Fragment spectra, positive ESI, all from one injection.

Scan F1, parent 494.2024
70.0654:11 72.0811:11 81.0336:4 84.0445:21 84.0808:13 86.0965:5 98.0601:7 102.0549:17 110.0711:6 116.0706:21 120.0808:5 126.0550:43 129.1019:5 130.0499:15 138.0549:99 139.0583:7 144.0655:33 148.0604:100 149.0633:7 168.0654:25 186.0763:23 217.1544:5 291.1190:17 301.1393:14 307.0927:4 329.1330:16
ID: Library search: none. No confident formula. By mass alone: 144.0655 C6H10NO3+, 130.0499 C5H8NO3+, 116.0706 C5H10NO2+, 102.0549 C4H8NO2+, 84.0808 C5H10N+, 84.0445 C4H6NO+, 72.0811 C4H10N+, 70.0654 C4H8N+. Observed at 28 s.

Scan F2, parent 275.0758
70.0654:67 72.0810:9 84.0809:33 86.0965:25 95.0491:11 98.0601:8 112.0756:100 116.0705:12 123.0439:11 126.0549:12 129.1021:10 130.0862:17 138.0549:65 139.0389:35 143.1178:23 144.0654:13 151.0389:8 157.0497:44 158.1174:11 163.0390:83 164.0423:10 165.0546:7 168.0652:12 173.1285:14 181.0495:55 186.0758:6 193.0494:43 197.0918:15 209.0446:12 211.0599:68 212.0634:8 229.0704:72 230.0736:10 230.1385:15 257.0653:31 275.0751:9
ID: Ion C10H12N4NaO4+, likely [M+Na]+ of C10H12N4O4; structure open. This scan alone may not settle the call. Estimated probability 0.81. Observed at 28 s.
Structure candidates for C10H12N4O4 [M+Na]+, most likely first: Deoxyinosine, O=c1[nH]cnc2c1ncn2C1CC(O)C(CO)O1 (0.23); not listed (0.77)

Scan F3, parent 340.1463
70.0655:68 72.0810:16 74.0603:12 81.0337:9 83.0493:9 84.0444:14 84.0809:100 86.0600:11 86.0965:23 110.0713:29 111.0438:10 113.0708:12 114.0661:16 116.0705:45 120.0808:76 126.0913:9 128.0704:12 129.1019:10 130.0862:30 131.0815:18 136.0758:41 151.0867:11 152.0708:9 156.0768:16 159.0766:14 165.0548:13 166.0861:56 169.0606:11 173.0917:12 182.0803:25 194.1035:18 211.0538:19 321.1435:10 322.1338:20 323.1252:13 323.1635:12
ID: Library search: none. No confident formula. By mass alone: 136.0758 C8H10NO+, 131.0815 C5H11N2O2+, 120.0808 C8H10N+, 116.0705 C5H10NO2+, 86.0965 C5H12N+, 84.0809 C5H10N+, 72.0810 C4H10N+, 70.0655 C4H8N+. Observed at 29 s.

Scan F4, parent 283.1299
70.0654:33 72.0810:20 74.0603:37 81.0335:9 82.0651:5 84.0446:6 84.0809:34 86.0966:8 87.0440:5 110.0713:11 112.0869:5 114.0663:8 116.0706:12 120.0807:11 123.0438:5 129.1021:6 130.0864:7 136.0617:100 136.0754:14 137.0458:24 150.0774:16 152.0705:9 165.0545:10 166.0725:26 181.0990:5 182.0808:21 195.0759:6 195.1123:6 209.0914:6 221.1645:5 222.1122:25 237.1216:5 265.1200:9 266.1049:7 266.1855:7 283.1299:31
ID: Main product ions: 84.0809 C5H10N+, 74.0603 C3H8NO+. Ion formula C13H19N2O5+; adduct and structure open. Class: Carboxylic acids and derivatives. Estimated probability 0.92. Observed at 29 s.

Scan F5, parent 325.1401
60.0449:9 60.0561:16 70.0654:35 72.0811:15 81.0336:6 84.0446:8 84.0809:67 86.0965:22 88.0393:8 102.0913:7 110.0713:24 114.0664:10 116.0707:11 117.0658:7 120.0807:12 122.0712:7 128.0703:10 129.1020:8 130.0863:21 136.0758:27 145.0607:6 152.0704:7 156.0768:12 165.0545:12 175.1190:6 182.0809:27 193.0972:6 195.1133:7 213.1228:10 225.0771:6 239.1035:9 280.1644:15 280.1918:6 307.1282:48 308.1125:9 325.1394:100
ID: Ion C15H21N2O6+, likely [M+H]+ of C15H20N2O6; structure open. This scan alone may not settle the call. Estimated probability 0.75. Observed at 30 s.

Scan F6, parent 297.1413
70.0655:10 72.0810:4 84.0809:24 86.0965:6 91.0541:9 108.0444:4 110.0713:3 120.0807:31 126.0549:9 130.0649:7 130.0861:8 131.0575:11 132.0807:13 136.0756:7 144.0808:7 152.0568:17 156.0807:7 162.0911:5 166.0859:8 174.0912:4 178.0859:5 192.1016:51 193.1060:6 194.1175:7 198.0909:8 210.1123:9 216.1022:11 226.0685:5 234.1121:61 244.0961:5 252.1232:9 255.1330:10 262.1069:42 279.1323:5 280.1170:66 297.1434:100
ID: Ion formula probably C12H22N2NaO5+. This ion alone may not settle the call. Estimated probability 0.66. Observed at 31 s.

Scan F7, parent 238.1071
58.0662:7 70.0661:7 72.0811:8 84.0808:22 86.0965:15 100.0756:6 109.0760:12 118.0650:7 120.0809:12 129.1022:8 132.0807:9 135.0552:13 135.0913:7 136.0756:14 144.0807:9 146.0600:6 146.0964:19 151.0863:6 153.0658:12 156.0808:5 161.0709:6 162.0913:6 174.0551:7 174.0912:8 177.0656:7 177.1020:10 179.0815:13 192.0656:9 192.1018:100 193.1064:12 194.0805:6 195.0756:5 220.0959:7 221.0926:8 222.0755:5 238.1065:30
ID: Fragments: 192.1018 C11H14NO2+, 146.0964 C10H12N+, 84.0808 C5H10N+. Ion C12H16NO4+, likely [M+H]+ of C12H15NO4; structure open. Estimated probability 0.73. Observed at 31 s.

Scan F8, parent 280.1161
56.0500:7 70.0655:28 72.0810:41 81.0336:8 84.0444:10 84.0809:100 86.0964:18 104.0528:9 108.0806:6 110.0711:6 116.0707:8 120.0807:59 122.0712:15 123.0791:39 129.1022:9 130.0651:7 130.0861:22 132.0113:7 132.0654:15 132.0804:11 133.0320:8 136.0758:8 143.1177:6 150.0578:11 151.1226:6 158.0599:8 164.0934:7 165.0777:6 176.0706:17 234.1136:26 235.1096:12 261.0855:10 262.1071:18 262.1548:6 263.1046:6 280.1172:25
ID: Ion formula C14H18NO5+; adduct and structure open. This scan alone may not settle the call. Estimated probability 0.96. Observed at 32 s.

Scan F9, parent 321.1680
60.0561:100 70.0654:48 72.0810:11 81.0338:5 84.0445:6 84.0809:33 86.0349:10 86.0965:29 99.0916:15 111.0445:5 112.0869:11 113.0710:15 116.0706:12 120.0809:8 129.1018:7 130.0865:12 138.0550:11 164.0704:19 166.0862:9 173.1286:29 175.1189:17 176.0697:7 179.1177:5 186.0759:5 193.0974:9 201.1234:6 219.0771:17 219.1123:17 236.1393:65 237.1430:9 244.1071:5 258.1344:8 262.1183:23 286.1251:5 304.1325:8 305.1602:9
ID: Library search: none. No confident formula. By mass alone: 130.0865 C6H12NO2+, 116.0706 C5H10NO2+, 113.0710 C5H9N2O+, 99.0916 C5H11N2+, 86.0965 C5H12N+, 84.0809 C5H10N+, 72.0810 C4H10N+, 70.0654 C4H8N+. Observed at 32 s.

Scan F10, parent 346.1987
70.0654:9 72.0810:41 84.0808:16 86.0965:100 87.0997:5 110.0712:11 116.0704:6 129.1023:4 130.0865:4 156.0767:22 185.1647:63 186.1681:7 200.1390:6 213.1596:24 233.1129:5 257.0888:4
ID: Assigned ions: 213.1596 C11H21N2O2+, 185.1647 C10H21N2O+, 156.0767 C6H10N3O2+, 86.0965 C5H12N+, 84.0808 C5H10N+, 72.0810 C4H10N+. Ion C15H28N3O6+, likely [M+H]+ of C15H27N3O6; structure open. Class: Polypeptides. Estimated probability 0.95. Observed at 33 s.
Structure candidates for C15H27N3O6 [M+H]+, most likely first: Val-Leu-Asp, CC(C)CC(NC(=O)C(N)C(C)C)C(=O)NC(CC(=O)O)C(=O)O (0.11); Val-Ile-Asp, CCC(C)C(NC(=O)C(N)C(C)C)C(=O)NC(CC(=O)O)C(=O)O (0.05); Leu-Val-Asp, CC(C)CC(N)C(=O)NC(C(=O)NC(CC(=O)O)C(=O)O)C(C)C (0.03); not listed (0.81)

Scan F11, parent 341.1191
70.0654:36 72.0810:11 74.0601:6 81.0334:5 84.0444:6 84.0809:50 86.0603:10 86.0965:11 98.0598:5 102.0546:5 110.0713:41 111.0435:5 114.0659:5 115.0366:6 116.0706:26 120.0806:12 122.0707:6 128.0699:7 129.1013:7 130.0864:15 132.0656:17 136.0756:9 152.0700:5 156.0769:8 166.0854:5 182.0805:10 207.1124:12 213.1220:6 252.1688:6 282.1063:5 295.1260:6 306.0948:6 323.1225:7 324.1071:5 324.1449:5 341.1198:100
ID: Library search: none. No confident formula. By mass alone: 132.0656 C5H10NO3+, 130.0864 C6H12NO2+, 120.0806 C8H10N+, 116.0706 C5H10NO2+, 86.0965 C5H12N+, 84.0809 C5H10N+, 72.0810 C4H10N+, 70.0654 C4H8N+. Observed at 33 s.

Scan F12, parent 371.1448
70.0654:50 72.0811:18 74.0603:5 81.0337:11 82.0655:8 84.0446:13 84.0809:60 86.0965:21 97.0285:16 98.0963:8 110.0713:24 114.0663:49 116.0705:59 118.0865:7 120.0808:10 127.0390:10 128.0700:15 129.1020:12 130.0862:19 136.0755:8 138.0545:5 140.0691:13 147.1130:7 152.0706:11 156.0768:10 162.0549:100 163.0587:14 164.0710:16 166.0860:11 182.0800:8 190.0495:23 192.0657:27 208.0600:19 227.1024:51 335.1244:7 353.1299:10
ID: Main product ions: 162.0549 C9H8NO2+, 84.0809 C5H10N+. Ion formula probably C16H23N2O8+. Estimated probability 0.50. Observed at 34 s.

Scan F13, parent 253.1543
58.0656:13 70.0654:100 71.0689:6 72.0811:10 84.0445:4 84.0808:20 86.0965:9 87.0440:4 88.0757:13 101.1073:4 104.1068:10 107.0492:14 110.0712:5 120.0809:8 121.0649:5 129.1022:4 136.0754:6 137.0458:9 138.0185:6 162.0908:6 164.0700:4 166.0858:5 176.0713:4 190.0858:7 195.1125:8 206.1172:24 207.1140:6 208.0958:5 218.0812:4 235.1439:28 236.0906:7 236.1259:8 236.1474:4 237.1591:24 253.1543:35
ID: Fragment formulas: 235.1439 C13H19N2O2+, 206.1172 C12H16NO2+, 107.0492 C7H7O+, 84.0808 C5H10N+, 70.0654 C4H8N+, 58.0656 C3H8N+. Tentatively NCCCCNC(Cc1ccc(O)cc1)C(=O)O or a related isomer (C13H20N2O3, [M+H]+). Estimated probability 0.56. Observed at 34 s.
Structure candidates for C13H20N2O3 [M+H]+, most likely first: NCCCCNC(Cc1ccc(O)cc1)C(=O)O (0.46); not listed (0.54)

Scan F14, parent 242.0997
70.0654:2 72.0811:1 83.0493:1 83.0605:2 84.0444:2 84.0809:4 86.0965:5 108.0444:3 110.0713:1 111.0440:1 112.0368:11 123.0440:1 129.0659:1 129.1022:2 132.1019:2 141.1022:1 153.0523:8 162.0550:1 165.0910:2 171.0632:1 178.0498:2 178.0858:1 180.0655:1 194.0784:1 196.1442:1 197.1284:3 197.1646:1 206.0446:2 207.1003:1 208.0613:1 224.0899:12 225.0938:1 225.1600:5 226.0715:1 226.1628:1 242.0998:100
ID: Fragments: 224.0899 C9H15NNaO4+, 112.0368 C3H7NNaO2+. Tentatively pantothenic acid, CC(C)(CO)C(O)C(=O)NCCC(=O)O (C9H17NO5, [M+Na]+). Estimated probability 0.56. Observed at 35 s.
Structure candidates for C9H17NO5 [M+Na]+, most likely first: pantothenic acid, CC(C)(CO)C(O)C(=O)NCCC(=O)O (0.56); 2-[(2,4-dihydroxy-3,3-dimethylbutanoyl)amino]propanoic acid, CC(NC(=O)C(O)C(C)(C)CO)C(=O)O (0.05); not listed (0.39)

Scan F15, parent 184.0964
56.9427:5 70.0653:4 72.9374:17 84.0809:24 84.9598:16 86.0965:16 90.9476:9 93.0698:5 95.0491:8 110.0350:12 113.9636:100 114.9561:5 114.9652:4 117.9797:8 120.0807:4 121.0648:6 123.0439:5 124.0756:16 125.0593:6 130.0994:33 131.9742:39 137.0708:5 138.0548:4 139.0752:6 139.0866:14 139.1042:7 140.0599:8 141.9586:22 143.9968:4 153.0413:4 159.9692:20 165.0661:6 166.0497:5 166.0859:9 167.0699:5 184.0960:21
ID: Fragments: 166.0859 C9H12NO2+, 139.0752 C8H11O2+, 124.0756 C7H10NO+, 95.0491 C6H7O+, 86.0965 C5H12N+, 84.0809 C5H10N+. Ion formula C9H14NO3+; adduct and structure open. Much of the strong signal is not assigned to this ion. Observed at 35 s.

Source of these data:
Source: Mus musculus
Acquired on: Q Exactive
Preparation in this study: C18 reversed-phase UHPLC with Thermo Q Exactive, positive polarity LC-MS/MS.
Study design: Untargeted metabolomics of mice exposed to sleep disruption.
Treatment: sleep disruption (group not specified)
Strain: C57BL/6N
Method: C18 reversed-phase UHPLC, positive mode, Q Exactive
Data set: ONR MouseStudy
Repository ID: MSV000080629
